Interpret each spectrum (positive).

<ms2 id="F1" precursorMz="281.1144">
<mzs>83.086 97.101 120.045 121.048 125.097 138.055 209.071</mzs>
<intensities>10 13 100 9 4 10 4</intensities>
<assignment>"" "" "C7H6NO+" "" "" "" ""</assignment>
</ms2>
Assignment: Likely formula C14H12N6O ([M+H]+, ion C14H13N6O+). Likely class: Benzene and substituted derivatives. RT = 17.3 min

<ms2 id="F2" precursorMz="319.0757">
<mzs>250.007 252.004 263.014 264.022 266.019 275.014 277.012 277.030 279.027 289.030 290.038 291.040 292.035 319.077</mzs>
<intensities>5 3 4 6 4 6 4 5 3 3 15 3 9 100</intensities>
<assignment>"C12H8Cl2N2+•" "" "C13H9Cl2N2+" "C13H10Cl2N2+•" "" "C14H9Cl2N2+" "" "C14H11Cl2N2+" "" "C15H11Cl2N2+" "C15H12Cl2N2+•" "" "" "C17H17Cl2N2+ precursor"</assignment>
</ms2>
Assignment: Likely formula C17H16Cl2N2 ([M+H]+, ion C17H17Cl2N2+). RT = 17.5 min

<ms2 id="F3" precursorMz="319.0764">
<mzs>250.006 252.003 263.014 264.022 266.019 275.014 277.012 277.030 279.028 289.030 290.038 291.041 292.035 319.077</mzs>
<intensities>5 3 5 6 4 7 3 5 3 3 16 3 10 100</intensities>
<assignment>"C12H8Cl2N2+•" "" "C13H9Cl2N2+" "C13H10Cl2N2+•" "" "C14H9Cl2N2+" "" "C14H11Cl2N2+" "" "C15H11Cl2N2+" "C15H12Cl2N2+•" "" "" "C17H17Cl2N2+ precursor"</assignment>
</ms2>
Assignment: Likely formula C17H16Cl2N2 ([M+H]+, ion C17H17Cl2N2+). RT = 17.5 min

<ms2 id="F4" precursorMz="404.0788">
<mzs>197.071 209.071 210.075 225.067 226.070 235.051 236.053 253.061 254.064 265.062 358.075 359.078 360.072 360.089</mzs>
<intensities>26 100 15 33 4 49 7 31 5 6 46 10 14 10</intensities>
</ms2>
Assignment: Losses from the precursor: CO2 to 360.089, CH2O2 to 358.075. Formula: undetermined. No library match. RT = 17.5 min

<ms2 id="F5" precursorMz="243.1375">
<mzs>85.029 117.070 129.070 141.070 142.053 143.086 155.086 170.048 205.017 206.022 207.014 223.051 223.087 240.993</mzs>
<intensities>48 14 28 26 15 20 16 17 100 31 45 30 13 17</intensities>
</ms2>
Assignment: Tentative composition C16H19O2+. Much of the strong signal is not assigned to this ion. RT = 17.6 min

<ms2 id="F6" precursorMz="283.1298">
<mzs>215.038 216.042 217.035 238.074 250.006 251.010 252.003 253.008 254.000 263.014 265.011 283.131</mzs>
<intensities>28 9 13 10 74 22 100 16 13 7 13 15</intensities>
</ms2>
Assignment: Tentative composition C16H20NaO3+. This ion alone may not settle the call. Much of the strong signal is not assigned to this ion. RT = 17.6 min

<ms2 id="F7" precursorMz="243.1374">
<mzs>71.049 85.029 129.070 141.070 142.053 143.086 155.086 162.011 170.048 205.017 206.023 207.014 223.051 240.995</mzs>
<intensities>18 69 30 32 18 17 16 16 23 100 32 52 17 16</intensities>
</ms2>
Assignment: Tentative composition C16H19O2+. Much of the strong signal is not assigned to this ion. RT = 17.6 min

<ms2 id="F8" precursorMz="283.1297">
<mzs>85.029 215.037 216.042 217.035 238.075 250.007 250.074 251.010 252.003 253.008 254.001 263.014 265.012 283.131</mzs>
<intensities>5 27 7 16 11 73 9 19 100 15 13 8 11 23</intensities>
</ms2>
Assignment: Tentative composition C16H20NaO3+. This ion alone may not settle the call. Much of the strong signal is not assigned to this ion. RT = 17.6 min

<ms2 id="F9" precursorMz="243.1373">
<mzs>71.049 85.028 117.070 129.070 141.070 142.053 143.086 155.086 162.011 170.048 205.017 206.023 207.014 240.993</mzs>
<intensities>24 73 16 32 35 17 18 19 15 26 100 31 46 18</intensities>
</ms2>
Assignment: Tentative composition C16H19O2+. RT = 17.6 min

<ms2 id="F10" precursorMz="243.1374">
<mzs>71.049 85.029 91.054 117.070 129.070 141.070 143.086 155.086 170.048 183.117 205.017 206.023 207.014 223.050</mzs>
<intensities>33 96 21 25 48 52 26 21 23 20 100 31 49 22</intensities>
<assignment>"C4H7O+" "C4H5O2+" "C7H7+" "C9H9+" "C10H9+" "C11H9+" "C11H11+" "C12H11+" "" "C14H15+" "" "" "" ""</assignment>
</ms2>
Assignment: Tentative composition C16H19O2+. RT = 17.7 min

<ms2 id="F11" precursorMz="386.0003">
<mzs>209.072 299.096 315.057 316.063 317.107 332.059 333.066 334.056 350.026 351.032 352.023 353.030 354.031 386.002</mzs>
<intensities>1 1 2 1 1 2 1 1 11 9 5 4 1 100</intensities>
<assignment>"" "" "" "C19H11ClN3+" "" "" "" "" "C19H10Cl2N3+" "C19H11Cl2N3+•" "" "" "" "C19H11Cl3N3+ precursor"</assignment>
</ms2>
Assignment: Tentative composition C19H11Cl3N3+. RT = 17.7 min

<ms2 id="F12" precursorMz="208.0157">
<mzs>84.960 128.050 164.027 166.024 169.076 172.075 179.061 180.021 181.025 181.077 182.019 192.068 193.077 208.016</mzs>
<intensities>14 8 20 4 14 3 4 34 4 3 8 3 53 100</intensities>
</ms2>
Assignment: Likely formula C10H6ClNO2 ([M+H]+, ion C10H7ClNO2+). RT = 17.8 min

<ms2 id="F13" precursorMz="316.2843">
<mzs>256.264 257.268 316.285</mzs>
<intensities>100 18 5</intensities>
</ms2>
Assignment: Losses from the precursor: C2H4O2 to 256.264. Formula candidates: C18H38NO3+, score 0.16. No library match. RT = 17.8 min

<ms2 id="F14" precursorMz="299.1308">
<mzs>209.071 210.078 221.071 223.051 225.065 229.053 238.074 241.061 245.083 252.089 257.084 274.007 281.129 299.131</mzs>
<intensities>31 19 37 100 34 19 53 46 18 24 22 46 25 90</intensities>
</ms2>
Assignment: Losses from the precursor: C3H6 to 257.084. Formula: undetermined. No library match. RT = 17.9 min

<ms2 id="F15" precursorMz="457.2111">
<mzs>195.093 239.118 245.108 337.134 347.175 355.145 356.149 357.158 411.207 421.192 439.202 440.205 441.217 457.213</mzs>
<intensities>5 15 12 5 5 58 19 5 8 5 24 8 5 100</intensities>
<assignment>"C13H11N2+" "C15H15N2O+" "C17H13N2+" "C23H17N2O+" "C22H23N2O2+" "C23H19N2O2+" "" "" "C27H27N2O2+" "C28H25N2O2+" "C28H27N2O3+" "" "" "C28H29N2O4+ precursor"</assignment>
</ms2>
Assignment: Tentative composition C28H29N2O4+. RT = 18.0 min

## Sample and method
Species: Pseudomonas aurantiaca
Acquired on: maXis
Preparation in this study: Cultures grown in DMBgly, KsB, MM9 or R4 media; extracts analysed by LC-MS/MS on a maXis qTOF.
Strain: PB-St2
Dataset: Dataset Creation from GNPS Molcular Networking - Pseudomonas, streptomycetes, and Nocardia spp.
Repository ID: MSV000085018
